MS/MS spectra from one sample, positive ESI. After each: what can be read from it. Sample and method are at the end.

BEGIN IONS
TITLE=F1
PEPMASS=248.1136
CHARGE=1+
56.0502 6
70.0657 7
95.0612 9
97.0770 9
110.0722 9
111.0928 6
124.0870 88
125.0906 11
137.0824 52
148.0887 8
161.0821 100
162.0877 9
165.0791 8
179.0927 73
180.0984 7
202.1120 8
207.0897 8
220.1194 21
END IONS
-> Tentative composition C11H14N5O2+. (p = 0.61). Retention time: 5.9 min.
Peak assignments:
56.0502: C3H6N+ loss of C8H8N4O2
70.0657: C4H8N+ loss of C7H6N4O2
95.0612: C5H7N2+ loss of C6H7N3O2
97.0770: C5H9N2+ loss of C6H5N3O2
110.0722: C5H8N3+ loss of C6H6N2O2
111.0928: C6H11N2+ loss of C5H3N3O2
124.0870: C6H10N3+ loss of C5H4N2O2
137.0824: C6H9N4+ loss of C5H5NO2
161.0821: C8H9N4+ loss of C3H5NO2
179.0927: C8H11N4O+ loss of C3H3NO
220.1194: C10H14N5O+ loss of CO

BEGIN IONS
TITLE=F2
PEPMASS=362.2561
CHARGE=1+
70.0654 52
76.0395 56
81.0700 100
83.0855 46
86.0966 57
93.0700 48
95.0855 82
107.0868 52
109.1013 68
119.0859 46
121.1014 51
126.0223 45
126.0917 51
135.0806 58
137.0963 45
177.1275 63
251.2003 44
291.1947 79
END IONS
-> Ion C18H36NO6+, likely [M+H]+ of C18H35NO6; structure open. This scan alone may not settle the call. (p = 0.84). Retention time: 2.9 min.
Chance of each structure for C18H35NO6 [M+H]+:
0.13 O=C(O)CNC(=O)CCCCCCCC(O)C(O)CCCCCCO (in silico)
0.87 none of these
Peak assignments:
70.0654: C4H8N+
76.0395: C2H6NO2+
81.0700: C6H9+
83.0855: C6H11+
86.0966: C5H12N+
93.0700: C7H9+
95.0855: C7H11+
109.1013: C8H13+
119.0859: C9H11+
121.1014: C9H13+
126.0917: C7H12NO+
135.0806: C9H11O+
137.0963: C9H13O+
177.1275: C12H17O+ loss of C6H19NO5
251.2003: C16H27O2+ loss of C2H9NO4
291.1947: C18H27O3+ loss of H9NO3

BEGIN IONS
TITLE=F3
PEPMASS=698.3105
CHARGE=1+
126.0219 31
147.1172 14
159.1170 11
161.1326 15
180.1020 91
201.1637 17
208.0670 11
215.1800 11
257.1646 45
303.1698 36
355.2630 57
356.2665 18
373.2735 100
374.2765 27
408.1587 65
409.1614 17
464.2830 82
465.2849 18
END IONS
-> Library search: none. No confident formula. By mass alone: 161.1326 C12H17+, 159.1170 C12H15+, 147.1172 C11H15+. Retention time: 4.3 min.

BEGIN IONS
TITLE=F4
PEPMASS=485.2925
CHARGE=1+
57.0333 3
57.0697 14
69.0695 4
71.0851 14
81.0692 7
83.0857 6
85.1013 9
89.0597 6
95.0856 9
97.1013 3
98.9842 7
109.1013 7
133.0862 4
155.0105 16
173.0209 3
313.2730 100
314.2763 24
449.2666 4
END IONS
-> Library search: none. No confident formula. By mass alone: 109.1013 C8H13+, 95.0856 C7H11+, 89.0597 C4H9O2+, 85.1013 C6H13+, 83.0857 C6H11+, 71.0851 C5H11+, 57.0697 C4H9+. Retention time: 5.5 min.

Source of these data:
Organism: Mus musculus
Mass spectrometer: Q-Exactive
Preparation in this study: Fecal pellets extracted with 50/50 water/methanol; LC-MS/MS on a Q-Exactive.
Treatment: intermittent hypoxia (IHH)
Time: collection 15
Setting: In chamber
Material: feces
Extract: 50/50 water/methanol
Genotype: LDLR knockout
Medium: high-fat diet
Cage: 2
Dose: 8 weeks
Latitude and longitude as deposited: 32.84 N, 117.26 W
Study: Mouse Fecal Metabolites
Tags: Mouse, Fecal, Feces
MassIVE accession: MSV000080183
